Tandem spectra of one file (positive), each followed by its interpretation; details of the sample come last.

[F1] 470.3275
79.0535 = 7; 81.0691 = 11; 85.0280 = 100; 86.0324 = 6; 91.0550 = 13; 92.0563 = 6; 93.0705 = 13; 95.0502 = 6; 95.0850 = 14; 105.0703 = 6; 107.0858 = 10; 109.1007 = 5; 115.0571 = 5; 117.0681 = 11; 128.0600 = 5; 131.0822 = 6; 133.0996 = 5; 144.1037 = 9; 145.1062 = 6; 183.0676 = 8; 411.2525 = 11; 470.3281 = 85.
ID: Best ion formula, uncertain: C29H44NO4+. A better scan would help confirm this. Observed at 5.2 min.
Assigned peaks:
  79.0535: C6H7+
  85.0280: C4H5O2+
  91.0550: C7H7+
  93.0705: C7H9+
  95.0502: C6H7O+
  95.0850: C7H11+
  105.0703: C8H9+
  107.0858: C8H11+
  109.1007: C8H13+
  411.2525: C26H35O4+
  470.3281: C29H44NO4+ precursor

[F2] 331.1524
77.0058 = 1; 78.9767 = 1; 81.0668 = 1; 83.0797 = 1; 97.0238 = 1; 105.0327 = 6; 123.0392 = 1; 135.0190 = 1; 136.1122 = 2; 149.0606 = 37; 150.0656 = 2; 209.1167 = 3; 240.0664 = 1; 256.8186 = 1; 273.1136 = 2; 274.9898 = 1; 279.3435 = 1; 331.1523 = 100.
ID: Best ion formula, uncertain: C17H24NaO5+. A better scan would help confirm this. Observed at 5.2 min.
Assigned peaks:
  149.0606: C9H9O2+
  331.1523: C17H24NaO5+ precursor

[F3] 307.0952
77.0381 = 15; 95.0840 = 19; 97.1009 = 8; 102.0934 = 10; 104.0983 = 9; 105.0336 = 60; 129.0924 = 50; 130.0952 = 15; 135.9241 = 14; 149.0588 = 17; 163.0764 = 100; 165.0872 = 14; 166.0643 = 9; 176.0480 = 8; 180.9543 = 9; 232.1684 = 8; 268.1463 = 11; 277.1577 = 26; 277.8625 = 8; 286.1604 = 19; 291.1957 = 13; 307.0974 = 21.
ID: Best ion formula, uncertain: C17H16NaO4+. Observed at 5.2 min.
Assigned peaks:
  77.0381: C6H5+
  105.0336: C7H5O+
  149.0588: C7H10NaO2+
  163.0764: C10H11O2+
  307.0974: C17H16NaO4+ precursor
Chance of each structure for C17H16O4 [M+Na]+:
  CC(COC(=O)c1ccccc1)OC(=O)c1ccccc1: 25%
  3-benzoyloxypropyl benzoate, O=C(OCCCOC(=O)c1ccccc1)c1ccccc1: 5%
  not listed: 70%

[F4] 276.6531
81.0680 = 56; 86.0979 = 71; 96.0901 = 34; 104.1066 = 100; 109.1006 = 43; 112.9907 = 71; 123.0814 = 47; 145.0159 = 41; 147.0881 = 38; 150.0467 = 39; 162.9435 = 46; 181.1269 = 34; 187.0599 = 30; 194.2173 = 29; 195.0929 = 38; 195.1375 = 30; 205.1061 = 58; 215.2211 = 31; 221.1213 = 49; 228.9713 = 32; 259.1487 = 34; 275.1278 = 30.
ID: Not annotated. Observed at 5.2 min.

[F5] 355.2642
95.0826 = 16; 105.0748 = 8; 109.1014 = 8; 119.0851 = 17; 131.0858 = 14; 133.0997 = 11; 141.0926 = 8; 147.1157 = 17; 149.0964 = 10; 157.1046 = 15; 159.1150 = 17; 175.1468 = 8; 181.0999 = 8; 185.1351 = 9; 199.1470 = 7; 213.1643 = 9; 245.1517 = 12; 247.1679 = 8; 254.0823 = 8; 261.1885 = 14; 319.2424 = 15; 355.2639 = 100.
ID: Composition C24H35O2+; not identified further. Observed at 5.2 min.

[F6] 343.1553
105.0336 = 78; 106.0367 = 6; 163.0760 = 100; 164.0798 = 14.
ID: Likely Di(propylene glycol) dibenzoate, CC(COCC(C)OC(=O)c1ccccc1)OC(=O)c1ccccc1 or a close isomer (C20H22O5, [M+H]+). Observed at 5.3 min.
Assigned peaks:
  105.0336: C7H5O+
  163.0760: C10H11O2+
Chance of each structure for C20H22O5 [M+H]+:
  Di(propylene glycol) dibenzoate, CC(COCC(C)OC(=O)c1ccccc1)OC(=O)c1ccccc1: 31%
  2-(2-benzoyloxypropoxy)propyl benzoate, CC(COC(=O)c1ccccc1)OCC(C)OC(=O)c1ccccc1: 11%
  3-(3-benzoyloxypropoxy)propyl benzoate, O=C(OCCCOCCCOC(=O)c1ccccc1)c1ccccc1: 10%
  2-(1-benzoyloxypropan-2-yloxy)propyl benzoate, CC(COC(=O)c1ccccc1)OC(C)COC(=O)c1ccccc1: 9%
  not listed: 39%

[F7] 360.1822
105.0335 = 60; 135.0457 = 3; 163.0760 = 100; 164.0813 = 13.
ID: Likely Di(propylene glycol) dibenzoate, CC(COCC(C)OC(=O)c1ccccc1)OC(=O)c1ccccc1 or a close isomer (C20H22O5, [M+NH4]+). Observed at 5.3 min.
Assigned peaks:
  105.0335: C7H5O+
  163.0760: C10H11O2+
Chance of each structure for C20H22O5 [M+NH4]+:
  Di(propylene glycol) dibenzoate, CC(COCC(C)OC(=O)c1ccccc1)OC(=O)c1ccccc1: 31%
  2-(2-benzoyloxypropoxy)propyl benzoate, CC(COC(=O)c1ccccc1)OCC(C)OC(=O)c1ccccc1: 14%
  2-(1-benzoyloxypropan-2-yloxy)propyl benzoate, CC(COC(=O)c1ccccc1)OC(C)COC(=O)c1ccccc1: 6%
  3-(3-benzoyloxypropoxy)propyl benzoate, O=C(OCCCOCCCOC(=O)c1ccccc1)c1ccccc1: 4%
  not listed: 45%

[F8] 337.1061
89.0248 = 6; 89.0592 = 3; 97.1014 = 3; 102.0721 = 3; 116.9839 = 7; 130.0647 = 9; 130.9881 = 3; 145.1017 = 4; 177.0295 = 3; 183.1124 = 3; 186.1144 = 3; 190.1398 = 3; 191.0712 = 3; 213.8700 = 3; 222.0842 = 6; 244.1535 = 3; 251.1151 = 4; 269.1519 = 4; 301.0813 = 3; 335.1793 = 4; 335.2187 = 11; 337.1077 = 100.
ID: Composition C18H18NaO5+; not identified further. Another ion of the same compound would help confirm this. Observed at 5.4 min.

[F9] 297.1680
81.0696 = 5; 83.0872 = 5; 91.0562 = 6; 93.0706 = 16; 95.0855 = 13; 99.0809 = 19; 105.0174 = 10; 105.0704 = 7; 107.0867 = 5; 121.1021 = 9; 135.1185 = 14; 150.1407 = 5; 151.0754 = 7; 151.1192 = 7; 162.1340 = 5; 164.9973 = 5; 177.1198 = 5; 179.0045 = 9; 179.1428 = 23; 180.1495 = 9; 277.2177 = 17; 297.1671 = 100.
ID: Fragments with one fitting formula: 121.1021 C9H13+, 107.0867 C8H11+, 105.0704 C8H9+, 99.0809 C6H11O+, 95.0855 C7H11+, 93.0706 C7H9+, 81.0696 C6H9+. Observed at 5.4 min.

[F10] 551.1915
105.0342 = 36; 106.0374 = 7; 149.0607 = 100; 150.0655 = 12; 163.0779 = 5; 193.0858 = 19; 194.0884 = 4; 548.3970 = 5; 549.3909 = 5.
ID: Likely formula C30H30O10 ([M+H]+, ion C30H31O10+). A better scan would help confirm this. Observed at 5.4 min.
Assigned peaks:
  105.0342: C7H5O+
  149.0607: C9H9O2+
  193.0858: C11H13O3+
Chance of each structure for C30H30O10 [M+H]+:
  O=C(OCCOCCOC(=O)c1ccccc1C(=O)OCCOCCOC(=O)c1ccccc1)c1ccccc1 (in silico): 14%
  not listed: 86%

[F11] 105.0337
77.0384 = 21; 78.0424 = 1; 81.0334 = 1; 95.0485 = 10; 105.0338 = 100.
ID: Likely formula C7H4O ([M+H]+, ion C7H5O+). A better scan would help confirm this. Observed at 5.5 min.
Assigned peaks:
  77.0384: C6H5+
  105.0338: C7H5O+ precursor
Chance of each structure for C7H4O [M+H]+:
  bicyclo[3.1.0]hexa-1,3,5-triene-2-carbaldehyde, O=Cc1ccc2cc1-2: 12%
  bicyclo[2.2.1]hepta-1(6),3,5-trien-2-one, O=C1C=C2C=C=C1C2: 6%
  hept-1-en-3,5-diyn-1-one, CC#CC#CC=C=O: 4%
  not listed: 78%

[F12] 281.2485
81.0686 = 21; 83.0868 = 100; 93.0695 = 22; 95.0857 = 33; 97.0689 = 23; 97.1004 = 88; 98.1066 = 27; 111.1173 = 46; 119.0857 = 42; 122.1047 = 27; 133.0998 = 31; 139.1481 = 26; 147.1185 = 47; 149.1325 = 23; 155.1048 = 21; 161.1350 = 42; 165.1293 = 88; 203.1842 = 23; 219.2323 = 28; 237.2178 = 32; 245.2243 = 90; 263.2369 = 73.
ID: Composition C18H33O2+; not identified further. Observed at 5.5 min.

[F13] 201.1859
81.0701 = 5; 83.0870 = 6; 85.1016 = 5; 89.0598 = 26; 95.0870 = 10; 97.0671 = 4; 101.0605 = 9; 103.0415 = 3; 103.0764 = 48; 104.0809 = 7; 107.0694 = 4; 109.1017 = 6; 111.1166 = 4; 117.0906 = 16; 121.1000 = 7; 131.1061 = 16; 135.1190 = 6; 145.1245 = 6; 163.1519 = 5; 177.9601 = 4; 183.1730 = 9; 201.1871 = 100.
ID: Fragments with one fitting formula: 111.1166 C8H15+, 103.0764 C5H11O2+, 101.0605 C5H9O2+, 89.0598 C4H9O2+, 85.1016 C6H13+. Observed at 5.7 min.

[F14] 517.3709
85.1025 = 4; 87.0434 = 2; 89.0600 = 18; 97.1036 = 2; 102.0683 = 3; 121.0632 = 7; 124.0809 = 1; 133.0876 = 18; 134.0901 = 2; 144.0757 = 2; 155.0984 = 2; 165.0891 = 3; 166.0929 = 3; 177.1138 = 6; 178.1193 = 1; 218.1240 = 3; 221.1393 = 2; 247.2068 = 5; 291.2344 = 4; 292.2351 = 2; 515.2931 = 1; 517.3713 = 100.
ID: Fragments with one fitting formula: 89.0600 C4H9O2+. Observed at 5.7 min.

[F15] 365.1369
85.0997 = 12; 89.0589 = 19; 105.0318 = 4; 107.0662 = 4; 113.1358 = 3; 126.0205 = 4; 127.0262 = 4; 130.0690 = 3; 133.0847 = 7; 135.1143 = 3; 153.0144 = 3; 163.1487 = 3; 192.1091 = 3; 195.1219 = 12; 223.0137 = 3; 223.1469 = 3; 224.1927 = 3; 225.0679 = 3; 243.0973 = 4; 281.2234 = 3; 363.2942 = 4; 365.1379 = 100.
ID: Composition C20H22NaO5+; not identified further. Another ion of the same compound would help confirm this. Observed at 5.8 min.

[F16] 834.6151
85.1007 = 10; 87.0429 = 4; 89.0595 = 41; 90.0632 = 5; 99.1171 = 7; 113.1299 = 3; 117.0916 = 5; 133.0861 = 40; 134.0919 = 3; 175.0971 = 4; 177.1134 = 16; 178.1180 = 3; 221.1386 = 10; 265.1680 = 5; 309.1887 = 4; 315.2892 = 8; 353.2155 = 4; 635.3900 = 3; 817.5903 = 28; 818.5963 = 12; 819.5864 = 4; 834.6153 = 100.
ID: Tentatively CCCCCCCCCCCCCOCCOCCOCCOCCOCCOCCOCCOCCOCCOCCOCCOCCOCCOCCO or a related isomer (C41H84O15, [M+NH4]+). Class: Organooxygen compounds. Observed at 5.9 min.
Assigned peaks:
  85.1007: C6H13+
  89.0595: C4H9O2+
  99.1171: C7H15+
  117.0916: C6H13O2+
  133.0861: C6H13O3+
  175.0971: C8H15O4+
  177.1134: C8H17O4+
  221.1386: C10H21O5+
  265.1680: C15H23NO3+•
  315.2892: C19H39O3+
  635.3900: C28H59O15+
  817.5903: C41H85O15+
  834.6153: C41H88NO15+ precursor
Chance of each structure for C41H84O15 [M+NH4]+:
  CCCCCCCCCCCCCOCCOCCOCCOCCOCCOCCOCCOCCOCCOCCOCCOCCOCCOCCO: 37%
  CC(C)CCCCCCCCCCOCCOCCOCCOCCOCCOCCOCCOCCOCCOCCOCCOCCOCCOCCO: 5%
  not listed: 58%

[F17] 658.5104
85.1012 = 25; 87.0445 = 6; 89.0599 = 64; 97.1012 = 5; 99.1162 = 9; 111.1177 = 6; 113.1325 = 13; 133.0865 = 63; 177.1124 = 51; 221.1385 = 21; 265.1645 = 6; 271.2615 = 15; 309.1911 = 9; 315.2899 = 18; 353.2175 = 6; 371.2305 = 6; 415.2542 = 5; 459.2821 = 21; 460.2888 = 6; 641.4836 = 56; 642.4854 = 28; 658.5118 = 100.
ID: Tentatively C13-Alcohol-10-ethoxylate, CCCCCCCCCCCCCOCCOCCOCCOCCOCCOCCOCCOCCOCCOCCO or a related isomer (C33H68O11, [M+NH4]+). Observed at 6.0 min.
Assigned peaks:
  85.1012: C6H13+
  87.0445: C4H7O2+
  89.0599: C4H9O2+
  97.1012: C7H13+
  99.1162: C7H15+
  111.1177: C8H15+
  113.1325: C8H17+
  133.0865: C6H13O3+
  177.1124: C8H17O4+
  221.1385: C10H21O5+
  265.1645: C12H25O6+
  309.1911: C14H29O7+
  315.2899: C19H39O3+
  353.2175: C16H33O8+
  371.2305: C16H35O9+
  415.2542: C18H39O10+
  459.2821: C20H43O11+
  641.4836: C33H69O11+
  658.5118: C33H72NO11+ precursor
Chance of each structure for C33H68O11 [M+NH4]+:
  C13-Alcohol-10-ethoxylate, CCCCCCCCCCCCCOCCOCCOCCOCCOCCOCCOCCOCCOCCOCCO: 40%
  CC(C)CCCCCCCCCCOCCOCCOCCOCCOCCOCCOCCOCCOCCOCCO: 7%
  not listed: 53%

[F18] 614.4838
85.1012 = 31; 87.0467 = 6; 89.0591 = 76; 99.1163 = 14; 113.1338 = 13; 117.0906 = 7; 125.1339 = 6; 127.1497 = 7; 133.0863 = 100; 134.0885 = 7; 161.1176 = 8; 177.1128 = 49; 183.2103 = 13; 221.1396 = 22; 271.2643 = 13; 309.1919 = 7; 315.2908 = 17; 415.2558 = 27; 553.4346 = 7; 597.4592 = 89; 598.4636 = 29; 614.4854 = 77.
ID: Tentatively CCCCCCCCCCCCCOCCOCCOCCOCCOCCOCCOCCOCCOCCO or a related isomer (C31H64O10, [M+NH4]+). Class: Organooxygen compounds. Observed at 6.0 min.
Assigned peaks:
  85.1012: C6H13+
  89.0591: C4H9O2+
  99.1163: C7H15+
  113.1338: C8H17+
  117.0906: C6H13O2+
  133.0863: C6H13O3+
  161.1176: C8H17O3+
  177.1128: C8H17O4+
  221.1396: C10H21O5+
  271.2643: C17H35O2+
  309.1919: C14H29O7+
  315.2908: C19H39O3+
  415.2558: C18H39O10+
  553.4346: C29H61O9+
  597.4592: C31H65O10+
  614.4854: C31H68NO10+ precursor
Chance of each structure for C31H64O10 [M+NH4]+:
  CCCCCCCCCCCCCOCCOCCOCCOCCOCCOCCOCCOCCOCCO: 37%
  CC(C)CCCCCCCCCCOCCOCCOCCOCCOCCOCCOCCOCCOCCO: 6%
  CCCCCCCCCCC(C)COCCOCCOCCOCCOCCOCCOCCOCCOCCO: 4%
  not listed: 53%

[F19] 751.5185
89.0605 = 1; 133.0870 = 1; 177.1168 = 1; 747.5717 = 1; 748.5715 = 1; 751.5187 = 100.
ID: Best ion formula, uncertain: C37H76NaO13+. Another ion of the same compound would help confirm this. Observed at 6.0 min.

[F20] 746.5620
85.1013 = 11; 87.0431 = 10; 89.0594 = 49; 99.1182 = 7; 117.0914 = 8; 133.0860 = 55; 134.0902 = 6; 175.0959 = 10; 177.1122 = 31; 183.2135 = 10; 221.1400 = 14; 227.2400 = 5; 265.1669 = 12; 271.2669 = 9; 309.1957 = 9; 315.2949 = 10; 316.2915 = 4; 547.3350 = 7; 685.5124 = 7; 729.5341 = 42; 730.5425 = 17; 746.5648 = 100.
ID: Best ion formula, uncertain: C37H80NO13+. Observed at 6.1 min.
Assigned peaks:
  85.1013: C6H13+
  89.0594: C4H9O2+
  117.0914: C6H13O2+
  133.0860: C6H13O3+
  177.1122: C8H17O4+
  221.1400: C10H21O5+
  265.1669: C12H25O6+
  309.1957: C17H27NO4+•
  547.3350: C24H51O13+
  685.5124: C35H73O12+
  746.5648: C37H80NO13+ precursor
Chance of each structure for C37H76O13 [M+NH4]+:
  CCCCCCCCCCCCCOCCOCCOCCOCCOCCOCCOCCOCCOCCOCCOCCOCCO: 28%
  CC(C)CCCCCCCCCCOCCOCCOCCOCCOCCOCCOCCOCCOCCOCCOCCOCCO: 4%
  CCCCCCC(CCCCC)COCCOCCOCCOCCOCCOCCOCCOCCOCCOCCOCCOCCO: 3%
  not listed: 65%

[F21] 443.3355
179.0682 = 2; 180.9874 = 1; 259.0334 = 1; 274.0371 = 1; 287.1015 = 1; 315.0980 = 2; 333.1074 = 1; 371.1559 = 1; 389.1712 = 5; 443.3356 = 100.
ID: Composition C23H48NaO6+; not identified further. Another ion of the same compound would help confirm this. Observed at 6.2 min.

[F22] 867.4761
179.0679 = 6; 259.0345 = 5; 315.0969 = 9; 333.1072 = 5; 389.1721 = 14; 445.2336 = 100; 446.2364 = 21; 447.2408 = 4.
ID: Best ion formula, uncertain: C40H78NaO14P2+. Observed at 6.3 min.
Assigned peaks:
  179.0679: C8H12NaO3+
  259.0345: C8H13NaO6P+
  315.0969: C12H21NaO6P+
  333.1072: C12H23NaO7P+
  445.2336: C20H39NaO7P+

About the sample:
Organism: Homo sapiens
Acquired on: maXis
Material: stool
Extract: ethanol extraction
Recent antibiotic use: <1 month
Clinical group: rotavirus vaccine non-responder
Project: CMI - UVA Fecal Metabolomics 10.11.2018
Tags: CMI, GNPS, Fecal, Metabolomics
Accession: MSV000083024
